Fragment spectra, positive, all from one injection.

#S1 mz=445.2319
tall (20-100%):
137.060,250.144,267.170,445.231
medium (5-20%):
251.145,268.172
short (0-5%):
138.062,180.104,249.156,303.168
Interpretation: Tentatively JBIR-94, COc1cc(CCC(=O)NCCCCNC(=O)CCc2ccc(O)c(OC)c2)ccc1O (C24H32N2O6, [M+H]+). Class: Phenols. (p = 0.67). Retention time: 187 s.
Chance of each structure for C24H32N2O6 [M+H]+: JBIR-94, COc1cc(CCC(=O)NCCCCNC(=O)CCc2ccc(O)c(OC)c2)ccc1O (67%) | something else (33%)
Peak formulas, by exact mass: 445.231: C24H33N2O6+ precursor | 267.170: C14H23N2O3+ (loss of C10H10O3) | 250.144: C14H20NO3+ (loss of C10H13NO3) | 137.060: C8H9O2+

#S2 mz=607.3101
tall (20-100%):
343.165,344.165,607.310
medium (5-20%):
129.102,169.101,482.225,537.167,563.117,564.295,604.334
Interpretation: Best ion formula, uncertain: C33H43N4O7+. This scan alone may not settle the call. (p = 0.77). Retention time: 192 s.
Peak formulas, by exact mass: 607.310: C33H43N4O7+ precursor | 344.165: C23H22NO2+ | 343.165: C19H23N2O4+ | 169.101: C13H13+ | 129.102: C6H13N2O+

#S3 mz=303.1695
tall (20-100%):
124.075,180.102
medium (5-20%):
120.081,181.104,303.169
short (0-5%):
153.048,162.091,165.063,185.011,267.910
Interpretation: Best ion formula, uncertain: C17H23N2O3+. (p = 0.53). Retention time: 193 s.
Peak formulas, by exact mass: 180.102: C10H14NO2+ (loss of C7H9NO) | 162.091: C10H12NO+ (loss of C7H11NO2) | 124.075: C7H10NO+ (loss of C10H13NO2) | 120.081: C8H10N+ (loss of C9H13NO3)

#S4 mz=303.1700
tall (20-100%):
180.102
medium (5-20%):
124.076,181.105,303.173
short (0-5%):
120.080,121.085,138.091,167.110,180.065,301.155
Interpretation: Best ion formula, uncertain: C17H23N2O3+. (p = 0.53). Retention time: 194 s.
Peak formulas, by exact mass: 303.173: C17H23N2O3+ precursor | 180.102: C10H14NO2+ (loss of C7H9NO) | 180.065: C9H10NO3+ (loss of C8H13N) | 124.076: C7H10NO+ (loss of C10H13NO2) | 120.080: C8H10N+ (loss of C9H13NO3)

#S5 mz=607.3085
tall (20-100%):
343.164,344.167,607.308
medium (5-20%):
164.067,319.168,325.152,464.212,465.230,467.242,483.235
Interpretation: Best ion formula, uncertain: C33H43N4O7+. This scan alone may not settle the call. (p = 0.72). Retention time: 194 s.
Peak formulas, by exact mass: 607.308: C33H43N4O7+ precursor | 483.235: C28H35O7+ (loss of C5H8N4) | 467.242: C28H35O6+ (loss of C5H8N4O) | 325.152: C14H21N4O5+ | 164.067: C4H10N3O4+

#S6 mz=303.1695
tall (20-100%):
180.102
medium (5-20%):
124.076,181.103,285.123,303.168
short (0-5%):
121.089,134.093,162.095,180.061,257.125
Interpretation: Ion C17H23N2O3+, likely [M+H]+ of C17H22N2O3; structure open. This scan alone may not settle the call. (p = 0.84). Retention time: 196 s.
Peak formulas, by exact mass: 180.102: C10H14NO2+ (loss of C7H9NO) | 124.076: C7H10NO+ (loss of C10H13NO2)

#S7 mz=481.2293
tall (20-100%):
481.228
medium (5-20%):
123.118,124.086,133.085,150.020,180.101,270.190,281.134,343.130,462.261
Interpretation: Best ion formula, uncertain: C25H34N2NaO6+. This ion alone may not settle the call. (p = 0.62). Retention time: 197 s.
Peak formulas, by exact mass: 481.228: C25H34N2NaO6+ precursor | 343.130: C18H19N2O5+ (loss of C7H15NaO) | 150.020: C7H4NO3+ | 123.118: C9H15+

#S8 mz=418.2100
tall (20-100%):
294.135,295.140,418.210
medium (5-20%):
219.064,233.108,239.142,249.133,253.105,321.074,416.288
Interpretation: Best ion formula, uncertain: C25H28N3O3+. This scan alone may not settle the call. (p = 0.60). Retention time: 202 s.
Peak formulas, by exact mass: 418.210: C25H28N3O3+ precursor | 239.142: C17H19O+ (loss of C8H9N3O2) | 233.108: C16H13N2+ (loss of C9H15NO3)

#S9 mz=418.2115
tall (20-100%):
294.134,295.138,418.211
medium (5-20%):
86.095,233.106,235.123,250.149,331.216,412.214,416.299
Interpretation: Best ion formula, uncertain: C25H28N3O3+. This scan alone may not settle the call. Retention time: 203 s.

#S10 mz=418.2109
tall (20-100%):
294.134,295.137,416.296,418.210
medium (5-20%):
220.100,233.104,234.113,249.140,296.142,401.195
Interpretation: Best ion formula, uncertain: C25H28N3O3+. This scan alone may not settle the call. (p = 0.74). Retention time: 205 s.
Peak formulas, by exact mass: 418.210: C25H28N3O3+ precursor | 249.140: C17H17N2+ (loss of C8H11NO3) | 234.113: C13H16NO3+ (loss of C12H12N2)

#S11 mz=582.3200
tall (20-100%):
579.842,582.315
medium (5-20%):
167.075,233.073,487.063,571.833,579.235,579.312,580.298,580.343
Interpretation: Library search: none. No confident formula. Retention time: 206 s.

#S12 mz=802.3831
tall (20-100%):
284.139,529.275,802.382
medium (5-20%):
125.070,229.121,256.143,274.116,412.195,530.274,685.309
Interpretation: Ion C40H52N9O9+, likely [M+H]+ of C40H51N9O9; structure open. Class: Carboxylic acids and derivatives. This scan alone may not settle the call. (p = 0.87). Retention time: 208 s.
Peak formulas, by exact mass: 802.382: C40H52N9O9+ precursor | 284.139: C16H18N3O2+ | 125.070: C6H9N2O+

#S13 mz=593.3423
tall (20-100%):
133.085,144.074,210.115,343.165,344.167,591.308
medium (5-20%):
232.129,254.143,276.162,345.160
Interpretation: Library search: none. No confident formula. Retention time: 208 s.

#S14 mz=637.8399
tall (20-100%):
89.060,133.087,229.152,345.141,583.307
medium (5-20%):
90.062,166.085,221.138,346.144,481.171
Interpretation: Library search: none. No confident formula. By mass alone: 89.060 C4H9O2+. Possible markers: 89.060 (polyethylene glycol unit). Retention time: 212 s.

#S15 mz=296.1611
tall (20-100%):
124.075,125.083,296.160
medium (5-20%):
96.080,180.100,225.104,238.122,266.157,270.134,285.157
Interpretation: Best ion formula, uncertain: C17H23NNaO2+. This scan alone may not settle the call. (p = 0.75). Retention time: 214 s.
Peak formulas, by exact mass: 296.160: C17H23NNaO2+ precursor | 180.100: C8H15NNaO2+ (loss of C9H8) | 124.075: C7H10NO+ (loss of C10H13NaO) | 96.080: C6H10N+

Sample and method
Species: Homo sapiens
Acquired on: impact
Study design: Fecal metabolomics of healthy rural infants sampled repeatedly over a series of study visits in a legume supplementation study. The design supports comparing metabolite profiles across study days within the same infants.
Sample metadata: material: feces; clinical group: healthy; extract: ethanol-water (9:1); time: day 6; method: C18 reverse phase, ESI positive, Maxis Impact HD
Data set: Malawi Legume Study
Tags: Stool, metabolomics
MassIVE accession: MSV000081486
